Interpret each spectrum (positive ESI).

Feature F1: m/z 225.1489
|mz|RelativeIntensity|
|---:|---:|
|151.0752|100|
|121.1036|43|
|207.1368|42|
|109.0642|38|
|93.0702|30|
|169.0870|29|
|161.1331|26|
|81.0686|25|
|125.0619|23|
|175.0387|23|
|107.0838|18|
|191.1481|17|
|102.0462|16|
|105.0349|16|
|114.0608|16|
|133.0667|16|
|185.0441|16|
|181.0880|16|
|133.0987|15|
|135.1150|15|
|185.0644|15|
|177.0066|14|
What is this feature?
Ion formula C13H21O3+; adduct and structure open. Observed at 160 s.

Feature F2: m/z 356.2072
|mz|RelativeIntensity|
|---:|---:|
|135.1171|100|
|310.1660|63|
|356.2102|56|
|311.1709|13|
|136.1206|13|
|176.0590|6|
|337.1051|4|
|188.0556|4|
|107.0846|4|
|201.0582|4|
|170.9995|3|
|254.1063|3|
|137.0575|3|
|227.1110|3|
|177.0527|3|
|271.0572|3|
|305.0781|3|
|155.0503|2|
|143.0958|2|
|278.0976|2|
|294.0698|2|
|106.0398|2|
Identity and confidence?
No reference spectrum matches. Candidate ion formulas, none certain: C18H30NO6+ 0.29. Losses from the precursor: C2H6O to 310.1660. Small ions: 135.1171 C10H15+. Observed at 161 s.

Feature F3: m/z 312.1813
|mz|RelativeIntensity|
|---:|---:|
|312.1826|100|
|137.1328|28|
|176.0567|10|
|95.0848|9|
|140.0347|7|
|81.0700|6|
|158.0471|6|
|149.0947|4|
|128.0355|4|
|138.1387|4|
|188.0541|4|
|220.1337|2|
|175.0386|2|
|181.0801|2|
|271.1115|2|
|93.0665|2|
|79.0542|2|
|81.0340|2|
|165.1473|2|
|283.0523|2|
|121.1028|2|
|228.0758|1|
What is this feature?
Best ion formula, uncertain: C16H26NO5+. A better scan would help confirm this. Estimated probability 0.82. Observed at 161 s.
Annotated peaks: m/z 79.0542 C6H7+; m/z 81.0340 C5H5O+; m/z 81.0700 C6H9+; m/z 95.0848 C7H11+; m/z 137.1328 C10H17+ (C6H9NO5 lost); m/z 140.0347 C6H6NO3+ (C10H20O2 lost); m/z 220.1337 C13H18NO2+ (C3H8O3 lost); m/z 312.1826 C16H26NO5+ precursor

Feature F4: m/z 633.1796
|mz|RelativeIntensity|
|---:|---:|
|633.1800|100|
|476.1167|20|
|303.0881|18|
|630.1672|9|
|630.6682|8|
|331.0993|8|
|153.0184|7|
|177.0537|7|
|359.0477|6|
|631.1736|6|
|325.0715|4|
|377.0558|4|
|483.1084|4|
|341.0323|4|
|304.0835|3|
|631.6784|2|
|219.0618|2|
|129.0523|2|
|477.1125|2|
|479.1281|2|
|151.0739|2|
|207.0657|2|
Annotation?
[M+Na]+ of C28H34O15: Hesperidin, COc1ccc(C2CC(=O)c3c(O)cc(OC4OC(COC5OC(C)C(O)C(O)C5O)C(O)C(O)C4O)cc3O2)cc1O, or an isomer much like it. Observed at 166 s.

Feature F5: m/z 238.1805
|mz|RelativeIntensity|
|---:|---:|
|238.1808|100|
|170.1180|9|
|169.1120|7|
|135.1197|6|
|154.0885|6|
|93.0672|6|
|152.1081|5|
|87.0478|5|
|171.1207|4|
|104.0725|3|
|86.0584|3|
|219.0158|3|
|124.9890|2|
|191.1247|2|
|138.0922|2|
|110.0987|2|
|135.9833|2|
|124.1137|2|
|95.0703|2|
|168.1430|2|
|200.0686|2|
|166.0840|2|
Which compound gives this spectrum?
Ion formula C14H24NO2+; adduct and structure open. Observed at 167 s.

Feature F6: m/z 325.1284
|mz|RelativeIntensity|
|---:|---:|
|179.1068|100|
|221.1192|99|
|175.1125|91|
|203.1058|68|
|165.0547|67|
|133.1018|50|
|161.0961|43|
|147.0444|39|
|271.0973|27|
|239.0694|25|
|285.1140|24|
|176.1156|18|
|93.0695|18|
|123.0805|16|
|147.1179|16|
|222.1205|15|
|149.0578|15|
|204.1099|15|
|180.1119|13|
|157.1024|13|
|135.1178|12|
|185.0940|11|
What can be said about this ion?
Likely formula C16H20O7 ([M+H]+, ion C16H21O7+). Estimated probability 0.82. Observed at 170 s.
Annotated peaks: m/z 93.0695 C7H9+; m/z 123.0805 C8H11O+; m/z 133.1018 C10H13+ (C6H8O7 lost); m/z 135.1178 C10H15+ (C6H6O7 lost); m/z 147.0444 C9H7O2+ (C7H14O5 lost); m/z 147.1179 C11H15+ (C5H6O7 lost); m/z 161.0961 C11H13O+ (C5H8O6 lost); m/z 165.0547 C9H9O3+ (C7H12O4 lost); m/z 175.1125 C12H15O+ (C4H6O6 lost); m/z 179.1068 C11H15O2+ (C5H6O5 lost); m/z 203.1058 C13H15O2+ (C3H6O5 lost); m/z 271.0973 C16H15O4+ (3 H2O lost)

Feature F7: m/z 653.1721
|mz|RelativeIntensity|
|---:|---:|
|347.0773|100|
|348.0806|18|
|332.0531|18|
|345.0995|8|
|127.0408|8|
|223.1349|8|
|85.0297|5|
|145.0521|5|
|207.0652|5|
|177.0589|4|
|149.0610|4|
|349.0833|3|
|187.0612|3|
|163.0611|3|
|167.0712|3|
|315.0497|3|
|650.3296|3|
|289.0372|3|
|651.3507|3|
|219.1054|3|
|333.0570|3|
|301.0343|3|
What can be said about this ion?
Likely formula C29H32O17 ([M+H]+, ion C29H33O17+). This ion alone may not settle the call. Estimated probability 0.72. Observed at 173 s.
Annotated peaks: m/z 207.0652 C11H11O4+; m/z 332.0531 C16H12O8+•; m/z 347.0773 C17H15O8+

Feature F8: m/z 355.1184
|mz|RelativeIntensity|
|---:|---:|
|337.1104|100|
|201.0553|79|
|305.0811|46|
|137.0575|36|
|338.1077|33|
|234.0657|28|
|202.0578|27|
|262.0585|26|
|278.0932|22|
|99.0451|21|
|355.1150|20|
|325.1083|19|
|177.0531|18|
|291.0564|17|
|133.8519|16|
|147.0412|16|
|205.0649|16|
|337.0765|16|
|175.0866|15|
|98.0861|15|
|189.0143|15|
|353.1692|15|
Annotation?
Best ion formula, uncertain: C20H19O6+. Observed at 174 s.

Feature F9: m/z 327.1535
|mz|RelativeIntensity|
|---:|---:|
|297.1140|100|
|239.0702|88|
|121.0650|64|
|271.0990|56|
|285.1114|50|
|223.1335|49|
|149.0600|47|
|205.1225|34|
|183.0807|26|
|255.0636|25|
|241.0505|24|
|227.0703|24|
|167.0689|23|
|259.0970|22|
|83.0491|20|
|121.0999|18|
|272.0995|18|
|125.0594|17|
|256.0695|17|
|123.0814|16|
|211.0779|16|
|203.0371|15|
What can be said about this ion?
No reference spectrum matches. Formula: undetermined. Small ions: 121.0650 C8H9O+, 83.0491 C5H7O+. Observed at 176 s.

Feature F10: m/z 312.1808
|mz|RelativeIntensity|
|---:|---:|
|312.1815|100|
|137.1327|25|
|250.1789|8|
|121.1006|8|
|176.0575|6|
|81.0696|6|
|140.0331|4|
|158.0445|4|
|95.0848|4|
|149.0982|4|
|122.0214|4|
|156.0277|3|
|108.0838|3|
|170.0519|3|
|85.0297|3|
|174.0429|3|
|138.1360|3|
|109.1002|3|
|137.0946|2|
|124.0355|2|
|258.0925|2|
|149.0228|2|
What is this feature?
Best ion formula, uncertain: C16H26NO5+. Estimated probability 0.79. Observed at 183 s.
Annotated peaks: m/z 81.0696 C6H9+; m/z 95.0848 C7H11+; m/z 121.1006 C9H13+ (C7H13NO5 lost); m/z 137.1327 C10H17+ (C6H9NO5 lost); m/z 149.0228 C8H5O3+ (C8H21NO2 lost); m/z 158.0445 C6H8NO4+ (C10H18O lost); m/z 312.1815 C16H26NO5+ precursor

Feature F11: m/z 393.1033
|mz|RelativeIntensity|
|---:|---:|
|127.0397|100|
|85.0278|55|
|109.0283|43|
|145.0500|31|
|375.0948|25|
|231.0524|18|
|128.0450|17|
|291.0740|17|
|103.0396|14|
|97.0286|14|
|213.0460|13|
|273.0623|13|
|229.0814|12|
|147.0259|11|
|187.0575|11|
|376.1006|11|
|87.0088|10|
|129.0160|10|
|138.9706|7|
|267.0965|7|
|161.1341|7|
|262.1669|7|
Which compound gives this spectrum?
Best ion formula, uncertain: C15H21O12+. A better scan would help confirm this. Estimated probability 0.84. Observed at 184 s.
Annotated peaks: m/z 85.0278 C4H5O2+; m/z 97.0286 C5H5O2+; m/z 103.0396 C4H7O3+; m/z 109.0283 C6H5O2+; m/z 127.0397 C6H7O3+; m/z 145.0500 C6H9O4+

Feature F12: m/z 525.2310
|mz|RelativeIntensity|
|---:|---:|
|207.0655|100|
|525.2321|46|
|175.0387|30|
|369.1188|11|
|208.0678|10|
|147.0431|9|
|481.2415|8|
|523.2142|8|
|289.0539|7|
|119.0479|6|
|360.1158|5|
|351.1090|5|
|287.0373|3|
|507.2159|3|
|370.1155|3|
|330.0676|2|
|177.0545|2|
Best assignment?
Likely formula C24H38O11 ([M+Na]+, ion C24H38NaO11+). Estimated probability 0.80. Observed at 184 s.
Annotated peaks: m/z 175.0387 C10H7O3+; m/z 207.0655 C11H11O4+; m/z 289.0539 C9H14NaO9+; m/z 369.1188 C17H21O9+ (C7H17NaO2 lost); m/z 481.2415 C23H38NaO9+ (CO2 lost); m/z 525.2321 C24H38NaO11+ precursor

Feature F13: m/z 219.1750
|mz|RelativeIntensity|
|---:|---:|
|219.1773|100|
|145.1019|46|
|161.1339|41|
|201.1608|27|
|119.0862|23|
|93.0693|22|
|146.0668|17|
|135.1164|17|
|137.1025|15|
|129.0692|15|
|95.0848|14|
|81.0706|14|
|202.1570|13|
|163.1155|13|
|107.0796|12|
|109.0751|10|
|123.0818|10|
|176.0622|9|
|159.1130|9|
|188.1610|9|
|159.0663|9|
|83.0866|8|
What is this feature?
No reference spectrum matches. Formula: undetermined. Small ions: 145.1019 C11H13+, 135.1164 C10H15+, 119.0862 C9H11+, 93.0693 C7H9+, 81.0706 C6H9+. Observed at 184 s.

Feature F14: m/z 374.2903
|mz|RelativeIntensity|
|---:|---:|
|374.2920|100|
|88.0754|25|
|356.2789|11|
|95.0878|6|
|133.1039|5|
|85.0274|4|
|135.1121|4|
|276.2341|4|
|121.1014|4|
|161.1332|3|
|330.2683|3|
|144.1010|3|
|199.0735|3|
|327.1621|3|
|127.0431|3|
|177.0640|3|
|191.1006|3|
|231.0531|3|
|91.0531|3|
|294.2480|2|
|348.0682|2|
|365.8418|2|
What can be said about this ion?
Best ion formula, uncertain: C20H40NO5+. Estimated probability 0.84. Observed at 184 s.
Annotated peaks: m/z 88.0754 C4H10NO+; m/z 121.1014 C9H13+; m/z 144.1010 C7H14NO2+; m/z 161.1332 C12H17+; m/z 356.2789 C20H38NO4+ (H2O lost); m/z 374.2920 C20H40NO5+ precursor

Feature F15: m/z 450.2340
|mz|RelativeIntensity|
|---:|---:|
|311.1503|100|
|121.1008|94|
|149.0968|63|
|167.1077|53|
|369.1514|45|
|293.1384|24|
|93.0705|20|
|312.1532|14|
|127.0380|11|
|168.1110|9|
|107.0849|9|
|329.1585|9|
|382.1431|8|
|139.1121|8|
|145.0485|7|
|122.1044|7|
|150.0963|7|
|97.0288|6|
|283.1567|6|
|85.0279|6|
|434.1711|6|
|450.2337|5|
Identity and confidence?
Likely formula C20H32O10 ([M+NH4]+, ion C20H36NO10+). Estimated probability 0.97. Observed at 186 s.
Ranked candidates for C20H32O10 [M+NH4]+: C=CC(C)(O)CCC=C(C)C(=O)OCC1OC(OC(C)(C)C(=O)O)C(O)C(O)C1O 0.21; none of these 0.79
Annotated peaks: m/z 85.0279 C4H5O2+; m/z 93.0705 C7H9+; m/z 97.0288 C5H5O2+; m/z 107.0849 C8H11+; m/z 121.1008 C9H13+; m/z 139.1121 C9H15O+; m/z 149.0968 C10H13O+; m/z 167.1077 C10H15O2+; m/z 329.1585 C16H25O7+ (C4H11NO3 lost); m/z 450.2337 C20H36NO10+ precursor

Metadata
Organism: Citrus sinensis
Instrument: maXis 4G
Study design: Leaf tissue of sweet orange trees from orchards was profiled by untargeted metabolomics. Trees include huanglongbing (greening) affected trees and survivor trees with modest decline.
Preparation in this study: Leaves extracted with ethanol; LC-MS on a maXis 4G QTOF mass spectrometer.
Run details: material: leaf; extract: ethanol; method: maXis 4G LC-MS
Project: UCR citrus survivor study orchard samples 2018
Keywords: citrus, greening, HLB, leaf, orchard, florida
